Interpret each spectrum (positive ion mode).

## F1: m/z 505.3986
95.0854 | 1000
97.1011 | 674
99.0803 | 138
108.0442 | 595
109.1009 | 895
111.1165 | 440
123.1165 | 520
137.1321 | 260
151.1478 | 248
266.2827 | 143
Low-mass fragments fit 151.1478 C11H19+, 137.1321 C10H17+, 123.1165 C9H15+, 111.1165 C8H15+, 109.1009 C8H13+, 97.1011 C7H13+, 95.0854 C7H11+. Ranked ion formulas (unconfirmed): C30H53N2O4+, score 0.47. Observed at 68.8 min.

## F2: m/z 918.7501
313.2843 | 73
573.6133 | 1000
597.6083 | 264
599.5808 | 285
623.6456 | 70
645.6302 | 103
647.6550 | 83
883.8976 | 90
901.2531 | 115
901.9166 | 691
Ion formula probably C59H100NO6+. Observed at 68.9 min.

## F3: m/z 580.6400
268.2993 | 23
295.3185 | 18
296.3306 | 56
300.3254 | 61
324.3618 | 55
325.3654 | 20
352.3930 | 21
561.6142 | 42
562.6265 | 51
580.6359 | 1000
C39H82NO+; most likely C39H81NO as [M+H]+. No structure assigned. (p = 0.72). Observed at 69.0 min.
Assigned peaks: 580.6359: precursor; 562.6265: C39H80N+ (H2O lost); 352.3930: C24H50N+; 324.3618: C22H46N+; 300.3254: C19H42NO+; 296.3306: C20H42N+; 268.2993: C18H38N+

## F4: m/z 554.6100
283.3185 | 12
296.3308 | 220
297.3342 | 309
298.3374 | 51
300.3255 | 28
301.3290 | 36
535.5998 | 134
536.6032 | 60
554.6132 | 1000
Reads as inorganic or metal-containing ion. This scan alone may not settle the call. (p = 0.74). Observed at 69.1 min.

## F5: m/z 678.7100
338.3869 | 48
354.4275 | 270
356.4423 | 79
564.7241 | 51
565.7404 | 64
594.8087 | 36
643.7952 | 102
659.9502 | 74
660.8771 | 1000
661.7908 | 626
Ion formula C45H92NO2+; adduct and structure open. This scan alone may not settle the call. Observed at 69.2 min.

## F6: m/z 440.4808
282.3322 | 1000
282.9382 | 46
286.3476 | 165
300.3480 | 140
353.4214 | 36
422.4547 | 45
Ion formula C29H62NO+; adduct and structure open. This scan alone may not settle the call. Some main peaks are unassigned, so the spectrum may be mixed. Observed at 69.2 min.

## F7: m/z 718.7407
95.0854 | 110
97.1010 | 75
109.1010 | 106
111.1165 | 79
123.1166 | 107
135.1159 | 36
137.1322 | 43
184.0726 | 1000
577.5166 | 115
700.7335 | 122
Mass differences fit H2O to 700.7335. Low-mass fragments fit 123.1166 C9H15+, 111.1165 C8H15+, 109.1010 C8H13+, 97.1010 C7H13+, 95.0854 C7H11+. Observed at 69.2 min.

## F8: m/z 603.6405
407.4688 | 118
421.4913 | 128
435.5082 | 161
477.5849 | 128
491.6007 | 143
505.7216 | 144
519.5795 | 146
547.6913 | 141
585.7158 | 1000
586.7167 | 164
Ion formula probably C42H83O+. This scan alone may not settle the call. Observed at 69.2 min.

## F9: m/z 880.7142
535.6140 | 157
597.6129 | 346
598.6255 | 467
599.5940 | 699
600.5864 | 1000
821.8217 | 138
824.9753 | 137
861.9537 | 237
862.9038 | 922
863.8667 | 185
Likely the lipid PC O-44:4 (C52H98NO7P, [M+H]+). This scan alone may not settle the call. (p = 0.89). Observed at 69.3 min.
Assigned peaks: 599.5940: C38H79O4+; 598.6255: C42H80N+; 535.6140: C38H79+

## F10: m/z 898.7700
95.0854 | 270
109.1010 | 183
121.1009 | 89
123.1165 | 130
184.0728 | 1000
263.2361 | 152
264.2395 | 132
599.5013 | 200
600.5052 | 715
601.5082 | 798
Low-mass fragments fit 123.1165 C9H15+, 121.1009 C9H13+, 109.1010 C8H13+, 95.0854 C7H11+. Observed at 69.3 min.

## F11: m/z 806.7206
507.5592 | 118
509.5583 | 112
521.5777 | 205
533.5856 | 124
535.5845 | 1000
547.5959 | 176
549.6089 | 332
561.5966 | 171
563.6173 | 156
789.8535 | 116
C50H96NO6+; most likely C50H92O6 as [M+NH4]+. No structure assigned. Likely class: Glycerolipids. This scan alone may not settle the call. (p = 0.89). Observed at 69.3 min.
Assigned peaks: 561.5966: C39H77O+; 535.5845: C37H75O+

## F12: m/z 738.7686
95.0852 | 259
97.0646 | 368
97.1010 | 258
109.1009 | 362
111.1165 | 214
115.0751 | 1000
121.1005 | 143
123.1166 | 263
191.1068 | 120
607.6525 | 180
Low-mass fragments fit 123.1166 C9H15+, 111.1165 C8H15+, 109.1009 C8H13+, 97.1010 C7H13+, 95.0852 C7H11+. Ranked ion formulas (unconfirmed): C48H100NO3+, score 0.42. Observed at 69.4 min.

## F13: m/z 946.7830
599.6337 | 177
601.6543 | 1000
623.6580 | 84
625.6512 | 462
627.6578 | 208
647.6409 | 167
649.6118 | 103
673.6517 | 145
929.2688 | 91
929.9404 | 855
Ion formula probably C61H104NO6+. Likely class: Glycerolipids. (p = 0.88). Observed at 69.5 min.
Assigned peaks: 673.6517: C45H85O3+; 649.6118: C42H81O4+; 625.6512: C41H85O3+

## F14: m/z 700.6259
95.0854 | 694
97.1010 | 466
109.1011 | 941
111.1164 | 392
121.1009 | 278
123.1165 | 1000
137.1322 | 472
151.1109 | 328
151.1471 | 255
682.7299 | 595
Low-mass fragments fit 137.1322 C10H17+, 123.1165 C9H15+, 121.1009 C9H13+, 111.1164 C8H15+, 109.1011 C8H13+, 97.1010 C7H13+, 95.0854 C7H11+. Ranked ion formulas (unconfirmed): C45H82NO4+, score 0.21. Observed at 69.5 min.

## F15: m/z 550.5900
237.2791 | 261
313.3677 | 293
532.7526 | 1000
Ion formula C37H76NO+; adduct and structure open. This scan alone may not settle the call. Observed at 69.5 min.

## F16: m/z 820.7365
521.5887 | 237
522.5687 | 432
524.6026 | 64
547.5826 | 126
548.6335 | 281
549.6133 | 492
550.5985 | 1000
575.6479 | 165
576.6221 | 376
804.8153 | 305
Ion formula C51H98NO6+; adduct and structure open. This scan alone may not settle the call. Observed at 69.6 min.

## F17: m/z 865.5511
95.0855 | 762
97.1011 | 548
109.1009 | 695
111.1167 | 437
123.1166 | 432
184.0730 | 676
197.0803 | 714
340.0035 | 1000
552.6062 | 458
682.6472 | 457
Low-mass fragments fit 123.1166 C9H15+, 111.1167 C8H15+, 109.1009 C8H13+, 97.1011 C7H13+, 95.0855 C7H11+. Observed at 69.6 min.

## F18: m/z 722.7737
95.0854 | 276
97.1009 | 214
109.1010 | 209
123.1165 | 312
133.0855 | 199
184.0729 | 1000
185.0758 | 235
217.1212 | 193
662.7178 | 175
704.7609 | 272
Mass differences fit H2O to 704.7609. Low-mass fragments fit 123.1165 C9H15+, 109.1010 C8H13+, 97.1009 C7H13+, 95.0854 C7H11+. Observed at 69.6 min.

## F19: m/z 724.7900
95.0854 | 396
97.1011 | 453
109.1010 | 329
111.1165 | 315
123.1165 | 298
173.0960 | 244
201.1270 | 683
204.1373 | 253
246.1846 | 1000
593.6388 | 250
Low-mass fragments fit 123.1165 C9H15+, 111.1165 C8H15+, 109.1010 C8H13+, 97.1011 C7H13+, 95.0854 C7H11+. Observed at 69.7 min.

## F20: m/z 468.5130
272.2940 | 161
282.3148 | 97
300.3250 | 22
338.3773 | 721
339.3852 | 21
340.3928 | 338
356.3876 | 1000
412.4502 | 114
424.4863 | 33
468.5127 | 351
C31H66NO+; most likely C31H66NO as [M]+. No structure assigned. Likely class: Organonitrogen compounds. (p = 0.74). Observed at 69.8 min.
Assigned peaks: 468.5127: precursor; 412.4502: C27H58NO+ (C4H8 lost); 356.3876: C23H50NO+; 340.3928: C23H50N+; 338.3773: C23H48N+; 282.3148: C19H40N+; 272.2940: C17H38NO+

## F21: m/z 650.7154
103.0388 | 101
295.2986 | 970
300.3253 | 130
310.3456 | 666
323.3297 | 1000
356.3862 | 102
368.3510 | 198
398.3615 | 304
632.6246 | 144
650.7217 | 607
Low-mass fragments fit 103.0388 C4H7O3+. Ranked ion formulas (unconfirmed): C44H92NO+, score 0.15. Observed at 70.0 min.

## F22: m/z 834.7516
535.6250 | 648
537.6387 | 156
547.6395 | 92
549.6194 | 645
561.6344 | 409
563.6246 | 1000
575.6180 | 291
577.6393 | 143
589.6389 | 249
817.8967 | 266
Ion formula C52H100NO6+; adduct and structure open. This scan alone may not settle the call. Observed at 70.0 min.

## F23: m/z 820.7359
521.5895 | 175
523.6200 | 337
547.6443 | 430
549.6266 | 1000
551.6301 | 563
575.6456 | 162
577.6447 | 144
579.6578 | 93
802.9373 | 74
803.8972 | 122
Ion formula probably C51H98NO6+. Observed at 70.0 min.

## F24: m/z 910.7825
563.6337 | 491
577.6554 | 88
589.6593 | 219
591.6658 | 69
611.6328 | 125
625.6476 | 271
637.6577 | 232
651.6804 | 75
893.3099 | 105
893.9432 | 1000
Ion formula probably C58H104NO6+. Likely class: Glycerolipids. (p = 0.83). Observed at 70.1 min.
Assigned peaks: 651.6804: C47H87+; 637.6577: C46H85+; 625.6476: C41H85O3+; 611.6328: C40H83O3+; 589.6593: C42H85+

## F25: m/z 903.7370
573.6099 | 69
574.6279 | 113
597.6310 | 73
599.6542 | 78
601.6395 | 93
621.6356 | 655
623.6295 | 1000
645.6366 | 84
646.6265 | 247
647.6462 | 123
C57H100NaO6+; most likely C57H100O6 as [M+Na]+. No structure assigned. Likely class: Glycerolipids. This scan alone may not settle the call. (p = 0.89). Observed at 70.1 min.
Assigned peaks: 645.6366: C47H81+; 623.6295: C41H83O3+; 621.6356: C45H81+

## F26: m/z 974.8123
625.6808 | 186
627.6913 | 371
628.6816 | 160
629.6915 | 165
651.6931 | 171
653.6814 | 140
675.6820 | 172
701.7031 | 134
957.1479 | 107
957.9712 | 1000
Ion formula probably C63H108NO6+. This scan alone may not settle the call. Observed at 70.1 min.

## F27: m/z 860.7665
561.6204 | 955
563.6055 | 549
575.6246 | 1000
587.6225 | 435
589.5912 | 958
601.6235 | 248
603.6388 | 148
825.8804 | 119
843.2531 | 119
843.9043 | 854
Ion formula probably C54H102NO6+. Observed at 70.1 min.

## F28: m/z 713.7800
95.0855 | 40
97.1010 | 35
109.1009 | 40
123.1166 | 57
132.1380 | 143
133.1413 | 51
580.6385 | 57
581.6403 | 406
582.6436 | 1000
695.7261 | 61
Low-mass fragments fit 132.1380 C7H18NO+, 123.1166 C9H15+. Observed at 70.1 min.

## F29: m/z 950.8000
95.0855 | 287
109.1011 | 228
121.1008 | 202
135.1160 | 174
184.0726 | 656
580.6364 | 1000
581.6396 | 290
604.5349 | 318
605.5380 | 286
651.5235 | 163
Low-mass fragments fit 121.1008 C9H13+, 109.1011 C8H13+, 95.0855 C7H11+. Observed at 70.2 min.

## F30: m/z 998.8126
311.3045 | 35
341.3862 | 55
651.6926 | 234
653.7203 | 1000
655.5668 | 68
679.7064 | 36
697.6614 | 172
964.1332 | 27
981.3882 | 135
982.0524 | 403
Ion formula probably C65H108NO6+. Observed at 70.2 min.

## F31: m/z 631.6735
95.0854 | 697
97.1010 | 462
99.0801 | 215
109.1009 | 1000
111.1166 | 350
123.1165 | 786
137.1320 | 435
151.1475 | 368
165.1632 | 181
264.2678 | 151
Ion formula probably C44H87O+. (p = 0.59). Observed at 70.2 min.
Assigned peaks: 165.1632: C12H21+; 151.1475: C11H19+; 137.1320: C10H17+; 123.1165: C9H15+; 111.1166: C8H15+; 109.1009: C8H13+; 99.0801: C6H11O+; 97.1010: C7H13+; 95.0854: C7H11+

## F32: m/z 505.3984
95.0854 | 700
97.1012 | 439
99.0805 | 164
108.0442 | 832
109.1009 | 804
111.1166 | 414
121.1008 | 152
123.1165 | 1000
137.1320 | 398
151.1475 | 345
Low-mass fragments fit 151.1475 C11H19+, 137.1320 C10H17+, 123.1165 C9H15+, 121.1008 C9H13+, 111.1166 C8H15+, 109.1009 C8H13+, 97.1012 C7H13+, 95.0854 C7H11+. Ranked ion formulas (unconfirmed): C30H53N2O4+, score 0.24. Observed at 70.2 min.

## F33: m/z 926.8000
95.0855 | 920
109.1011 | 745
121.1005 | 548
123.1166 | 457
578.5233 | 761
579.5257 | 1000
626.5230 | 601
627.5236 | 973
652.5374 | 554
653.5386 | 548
Low-mass fragments fit 123.1166 C9H15+, 109.1011 C8H13+, 95.0855 C7H11+. Observed at 70.3 min.

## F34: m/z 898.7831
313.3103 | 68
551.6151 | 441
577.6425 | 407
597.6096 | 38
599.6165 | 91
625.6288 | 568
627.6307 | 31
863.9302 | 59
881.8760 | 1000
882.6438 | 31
Ion formula probably C57H104NO6+. This scan alone may not settle the call. Observed at 70.3 min.

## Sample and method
Sample origin: Homo sapiens
Mass spectrometer: LTQ Orbitrap Velos
Method: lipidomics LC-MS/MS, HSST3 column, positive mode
Treatment: icMERS-CoV infection
Time: 48 h
Material: primary lung fibroblasts
Study: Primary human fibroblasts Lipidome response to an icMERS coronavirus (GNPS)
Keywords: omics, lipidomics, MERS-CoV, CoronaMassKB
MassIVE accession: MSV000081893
